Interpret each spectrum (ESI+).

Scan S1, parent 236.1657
VS, > 70 % | 190.1590 [C13H20N+ loss of CH2O2]
S, 30–70 % | 121.0889 [C8H11N+•], 236.1662 [C14H22NO2+ precursor]
M, 10–30 % | 134.0983, 148.1128 [C10H14N+ loss of C4H8O2]
W, ≤ 10 % | 122.0936, 146.0992, 172.9436, 191.1640, 197.1290
ID: Ion C14H22NO2+, likely [M+H]+ of C14H21NO2; structure open. Likely class: Carboxylic acids and derivatives. A better scan would help confirm this. Confidence 0.89. Observed at 3.9 min.
Ranked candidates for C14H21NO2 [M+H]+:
  2-(4-ethylanilino)-4-methylpentanoic acid, CCc1ccc(NC(CC(C)C)C(=O)O)cc1 0.12
  other 0.88

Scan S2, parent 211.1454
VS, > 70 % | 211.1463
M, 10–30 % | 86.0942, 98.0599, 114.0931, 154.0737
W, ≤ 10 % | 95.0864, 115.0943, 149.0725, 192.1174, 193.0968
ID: Ion C11H19N2O2+, likely [M+H]+ of C11H18N2O2; structure open. Observed at 3.3 min.

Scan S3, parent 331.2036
VS, > 70 % | 188.0718 [C11H10NO2+]
S, 30–70 % | 146.0616 [C9H8NO+], 159.0913, 205.0978 [C11H13N2O2+]
M, 10–30 % | 118.0660 [C8H8N+], 127.1121 [C8H15O+], 132.0825, 189.0713, 285.1955, 331.2023 [C19H27N2O3+ precursor]
ID: [M+H]+ of C19H26N2O3; probably Trp-C8:0, CCCCCCCC(=O)NC(Cc1c[nH]c2ccccc12)C(=O)O or a near isomer. Likely class: Carboxylic acids and derivatives. A better scan would help confirm this. Confidence 0.70. Observed at 3.7 min.
Ranked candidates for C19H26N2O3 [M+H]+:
  Trp-C8:0, CCCCCCCC(=O)NC(Cc1c[nH]c2ccccc12)C(=O)O 0.19
  3-(1H-indol-3-yl)-2-(2-propylpentanoylamino)propanoic acid, CCCC(CCC)C(=O)NC(Cc1c[nH]c2ccccc12)C(=O)O 0.04
  other 0.77

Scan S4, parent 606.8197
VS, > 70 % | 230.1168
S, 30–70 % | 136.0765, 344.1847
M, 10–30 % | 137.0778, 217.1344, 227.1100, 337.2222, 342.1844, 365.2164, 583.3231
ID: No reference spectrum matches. Formula: undetermined. Small ions: 136.0765 C8H10NO+. Often a marker: 136.0765 (tyrosine immonium); isomers are possible. Observed at 3.4 min.

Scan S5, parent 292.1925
VS, > 70 % | 120.0813 [C8H10N+], 166.0876 [C9H12NO2+]
M, 10–30 % | 127.1116 [C8H15O+]
W, ≤ 10 % | 85.0659 [C5H9O+], 91.0555 [C7H7+], 136.1125 [C9H14N+], 167.0932, 194.0446, 231.1066, 273.1443
ID: [M+H]+ of C17H25NO3; best candidate, uncertain: Phe-C8:0, CCCCCCCC(=O)NC(Cc1ccccc1)C(=O)O. Likely class: Carboxylic acids and derivatives. Confidence 0.59. Observed at 3.8 min.
Ranked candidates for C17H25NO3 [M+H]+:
  Phe-C8:0, CCCCCCCC(=O)NC(Cc1ccccc1)C(=O)O 0.59
  other 0.41

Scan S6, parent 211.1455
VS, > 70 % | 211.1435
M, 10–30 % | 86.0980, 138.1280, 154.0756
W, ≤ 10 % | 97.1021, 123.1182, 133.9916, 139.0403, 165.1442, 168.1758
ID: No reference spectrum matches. Formula: undetermined. Small ions: 138.1280 C9H16N+, 123.1182 C9H15+, 97.1021 C7H13+. Observed at 3.9 min.

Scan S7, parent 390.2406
VS, > 70 % | 188.1444 [C13H18N+], 277.1564 [C15H21N2O3+], 390.2409 [C21H32N3O4+ precursor]
S, 30–70 % | 132.0824 [C9H10N+], 273.1614 [C16H21N2O2+]
M, 10–30 % | 120.0822 [C8H10N+], 189.1489, 245.1657 [C15H21N2O+], 278.1597
W, ≤ 10 % | 86.0971 [C5H12N+]
ID: Tentative composition C21H32N3O4+. Confidence 0.78. Observed at 3.1 min.

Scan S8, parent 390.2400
VS, > 70 % | 188.1444 [C13H18N+], 277.1554 [C15H21N2O3+]
S, 30–70 % | 273.1602 [C16H21N2O2+], 390.2402 [C21H32N3O4+ precursor]
M, 10–30 % | 120.0815 [C8H10N+], 132.0815 [C9H10N+], 245.1659 [C15H21N2O+], 278.1599
W, ≤ 10 % | 189.1473, 274.1629
ID: Tentative composition C21H32N3O4+. Confidence 0.78. Observed at 3.1 min.

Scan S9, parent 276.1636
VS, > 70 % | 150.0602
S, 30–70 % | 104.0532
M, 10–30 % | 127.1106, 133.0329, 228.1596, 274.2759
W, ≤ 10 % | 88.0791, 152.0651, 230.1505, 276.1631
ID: Tentative composition C13H26NO3S+. A better scan would help confirm this. Much of the strong signal is not assigned to this ion. Observed at 3.5 min.

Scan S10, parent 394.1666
VS, > 70 % | 304.1360 [C20H18NO2+ loss of C3H6O3], 334.1453 [C21H20NO3+ loss of C2H4O2], 394.1653 [C23H24NO5+ precursor]
S, 30–70 % | 91.0547 [C7H7+], 156.0819 [C11H10N+], 168.0814 [C12H10N+], 292.1357 [C19H18NO2+], 316.1341 [C21H18NO2+ loss of C2H6O3]
M, 10–30 % | 103.0406, 167.0762
ID: Tentative composition C23H24NO5+. Confidence 0.68. Observed at 3.2 min.

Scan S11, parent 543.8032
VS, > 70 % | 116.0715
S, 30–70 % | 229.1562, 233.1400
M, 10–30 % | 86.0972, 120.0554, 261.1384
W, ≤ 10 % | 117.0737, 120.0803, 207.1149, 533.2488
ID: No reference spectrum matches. Formula: undetermined. Small ions: 116.0715 C5H10NO2+, 86.0972 C5H12N+. Observed at 3.1 min.

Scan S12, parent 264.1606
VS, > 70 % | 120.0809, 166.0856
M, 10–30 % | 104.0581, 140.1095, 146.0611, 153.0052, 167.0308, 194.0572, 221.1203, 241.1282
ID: [M+H]+ of C15H21NO3; best candidate, uncertain: Phe-C6:0, CCCCCC(=O)NC(Cc1ccccc1)C(=O)O. Observed at 3.3 min.

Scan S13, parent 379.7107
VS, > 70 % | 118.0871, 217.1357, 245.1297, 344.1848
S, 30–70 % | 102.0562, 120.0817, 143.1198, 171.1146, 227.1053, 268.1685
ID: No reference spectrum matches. Formula: undetermined. Small ions: 120.0817 C8H10N+, 118.0871 C5H12NO2+, 102.0562 C4H8NO2+. Often a marker: 120.0817 (phenylalanine immonium); isomers are possible. Observed at 2.6 min.

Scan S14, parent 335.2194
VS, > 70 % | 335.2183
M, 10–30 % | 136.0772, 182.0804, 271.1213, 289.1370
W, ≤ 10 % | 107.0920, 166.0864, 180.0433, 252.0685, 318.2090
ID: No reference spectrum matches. Formula: undetermined. Observed at 3.7 min.

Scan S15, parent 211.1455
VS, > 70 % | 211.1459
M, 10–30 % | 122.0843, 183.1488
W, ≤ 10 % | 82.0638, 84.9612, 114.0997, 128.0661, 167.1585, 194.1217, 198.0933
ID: Ion C11H19N2O2+, likely [M+H]+ of C11H18N2O2; structure open. Observed at 3.6 min.

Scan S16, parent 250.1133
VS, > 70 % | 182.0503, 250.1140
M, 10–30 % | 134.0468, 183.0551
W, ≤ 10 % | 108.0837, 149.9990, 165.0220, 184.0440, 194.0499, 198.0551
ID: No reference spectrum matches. Tentative formulas, best first: C11H16N5S+, score 0.09. Neutral losses: C5H8 to 182.0503. Small ions: 134.0468 C5H4N5+. Observed at 3.1 min.

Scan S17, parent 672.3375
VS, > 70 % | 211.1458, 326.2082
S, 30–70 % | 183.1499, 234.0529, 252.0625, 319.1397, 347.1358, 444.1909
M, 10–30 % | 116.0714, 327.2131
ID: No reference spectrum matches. Formula: undetermined. Small ions: 116.0714 C5H10NO2+. Observed at 3.1 min.

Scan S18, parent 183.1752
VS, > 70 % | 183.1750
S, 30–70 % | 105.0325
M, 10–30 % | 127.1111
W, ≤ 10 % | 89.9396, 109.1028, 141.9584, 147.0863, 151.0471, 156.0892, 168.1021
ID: Tentative composition C12H23O+. The call may need more than this one scan. Observed at 3.8 min.

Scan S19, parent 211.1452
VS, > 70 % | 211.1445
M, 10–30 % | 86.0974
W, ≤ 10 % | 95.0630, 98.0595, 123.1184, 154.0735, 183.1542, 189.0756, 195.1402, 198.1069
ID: [M+H]+ of C11H18N2O2; a weak lead is Cyclo(proline-leucine), CC(C)CC1NC(=O)C2CCCN2C1=O or something close to it. Observed at 3.9 min.

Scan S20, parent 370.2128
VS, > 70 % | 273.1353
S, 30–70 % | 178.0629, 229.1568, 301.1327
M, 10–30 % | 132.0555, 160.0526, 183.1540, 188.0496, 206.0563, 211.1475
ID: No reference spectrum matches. Formula: undetermined. Small ions: 132.0555 C7H6N3+. Observed at 3.4 min.

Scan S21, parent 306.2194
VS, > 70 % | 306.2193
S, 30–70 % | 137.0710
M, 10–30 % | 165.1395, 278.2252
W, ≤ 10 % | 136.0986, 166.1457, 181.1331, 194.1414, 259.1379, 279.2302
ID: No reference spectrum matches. Tentative formulas, best first: C17H28N3O2+, score 0.24. Neutral losses: CO to 278.2252. Small ions: 165.1395 C10H17N2+. Observed at 3.2 min.

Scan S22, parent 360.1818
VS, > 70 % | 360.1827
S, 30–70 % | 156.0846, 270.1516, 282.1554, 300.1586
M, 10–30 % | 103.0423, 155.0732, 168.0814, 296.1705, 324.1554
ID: Ion C20H26NO5+, likely [M+H]+ of C20H25NO5; structure open. Observed at 3.2 min.

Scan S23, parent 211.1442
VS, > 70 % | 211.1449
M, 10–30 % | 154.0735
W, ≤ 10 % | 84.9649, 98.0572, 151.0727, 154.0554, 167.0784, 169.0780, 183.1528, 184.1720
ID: [M+H]+ of C11H18N2O2; a weak lead is Cyclo(proline-leucine), CC(C)CC1NC(=O)C2CCCN2C1=O or something close to it. Observed at 3.4 min.

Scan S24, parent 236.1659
VS, > 70 % | 190.1603 [C13H20N+ loss of CH2O2]
S, 30–70 % | 236.1667 [C14H22NO2+ precursor]
M, 10–30 % | 121.0857, 134.0993, 191.1670 [C13H21N+•]
W, ≤ 10 % | 122.0931, 127.0460, 136.0850, 197.1350, 214.9576
ID: Ion C14H22NO2+, likely [M+H]+ of C14H21NO2; structure open. Likely class: Carboxylic acids and derivatives. A better scan would help confirm this. Confidence 0.89. Observed at 3.9 min.
Ranked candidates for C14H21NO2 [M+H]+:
  2-(4-ethylanilino)-4-methylpentanoic acid, CCc1ccc(NC(CC(C)C)C(=O)O)cc1 0.12
  other 0.88

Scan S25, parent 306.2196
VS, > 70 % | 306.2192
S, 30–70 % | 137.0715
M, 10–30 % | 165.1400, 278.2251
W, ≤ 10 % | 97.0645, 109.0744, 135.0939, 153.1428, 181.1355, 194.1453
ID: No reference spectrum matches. Tentative formulas, best first: C17H28N3O2+, score 0.14. Neutral losses: CO to 278.2251. Small ions: 165.1400 C10H17N2+. Observed at 3.2 min.

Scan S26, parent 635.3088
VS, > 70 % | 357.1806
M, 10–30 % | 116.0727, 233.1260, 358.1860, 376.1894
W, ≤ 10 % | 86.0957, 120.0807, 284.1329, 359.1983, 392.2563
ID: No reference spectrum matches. Formula: undetermined. Small ions: 120.0807 C8H10N+. Observed at 3.4 min.

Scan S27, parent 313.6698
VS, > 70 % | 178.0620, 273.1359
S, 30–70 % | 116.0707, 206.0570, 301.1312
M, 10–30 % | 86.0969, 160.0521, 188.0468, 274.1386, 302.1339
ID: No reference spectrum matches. Formula: undetermined. Small ions: 86.0969 C5H12N+. Observed at 3.1 min.

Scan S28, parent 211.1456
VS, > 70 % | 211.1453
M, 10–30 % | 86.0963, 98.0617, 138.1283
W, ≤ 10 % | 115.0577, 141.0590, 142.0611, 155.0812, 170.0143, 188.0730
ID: Tentative composition C11H19N2O2+. Observed at 3.4 min.

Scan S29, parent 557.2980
VS, > 70 % | 295.1670 [C15H23N2O4+], 360.1941 [C19H26N3O4+]
M, 10–30 % | 116.0715 [C5H10NO2+], 263.1409 [C14H19N2O3+], 296.1687, 361.1979
W, ≤ 10 % | 110.0738, 217.1365, 362.2046, 392.2259
ID: Ion C29H41N4O7+, likely [M+H]+ of C29H40N4O7; structure open. Confidence 0.76. Observed at 3.4 min.

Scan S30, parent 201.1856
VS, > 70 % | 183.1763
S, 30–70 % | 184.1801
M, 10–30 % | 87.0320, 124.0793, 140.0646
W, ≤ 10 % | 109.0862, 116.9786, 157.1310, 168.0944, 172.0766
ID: Tentative composition C12H25O2+. Observed at 3.8 min.

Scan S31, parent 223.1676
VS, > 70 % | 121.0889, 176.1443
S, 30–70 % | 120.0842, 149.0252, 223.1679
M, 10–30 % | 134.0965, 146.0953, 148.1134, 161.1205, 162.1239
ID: Ion formula C12H24NaO2+; adduct and structure open. Another ion of the same compound would help confirm this. Much of the strong signal is not assigned to this ion. Observed at 3.6 min.

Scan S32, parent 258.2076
VS, > 70 % | 86.0961 [C5H12N+], 132.1024 [C6H14NO2+]
M, 10–30 % | 127.1135, 212.2002
W, ≤ 10 % | 109.1030, 123.1131, 133.1019 [C10H13+], 214.0863, 240.1187, 243.0850
ID: Ion C14H28NO3+, likely [M+H]+ of C14H27NO3; structure open. Likely class: Carboxylic acids and derivatives. A better scan would help confirm this. Confidence 0.87. Observed at 3.7 min.

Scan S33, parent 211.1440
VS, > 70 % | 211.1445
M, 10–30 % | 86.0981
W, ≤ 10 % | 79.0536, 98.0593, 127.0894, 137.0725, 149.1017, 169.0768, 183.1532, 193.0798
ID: Ion formula C11H19N2O2+; adduct and structure open. A better scan would help confirm this. Observed at 3.3 min.

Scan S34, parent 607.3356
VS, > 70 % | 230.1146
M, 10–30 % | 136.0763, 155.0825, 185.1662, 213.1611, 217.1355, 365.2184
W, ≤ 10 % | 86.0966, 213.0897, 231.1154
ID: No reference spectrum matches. Formula: undetermined. Small ions: 155.0825 C7H11N2O2+, 136.0763 C8H10NO+, 86.0966 C5H12N+. Often a marker: 136.0763 (tyrosine immonium); isomers are possible. Observed at 2.8 min.

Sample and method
Organism listed for the study: Homo sapiens
MS platform: maXis
Material: culture supernatant
Medium: tryptic soy broth
Extract: SPE, 100% methanol elution
Strain: Clostridium hathewayi WAL-18680
Method: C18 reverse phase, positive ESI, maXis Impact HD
Setting: anaerobic
Dataset: HMP cultures full set
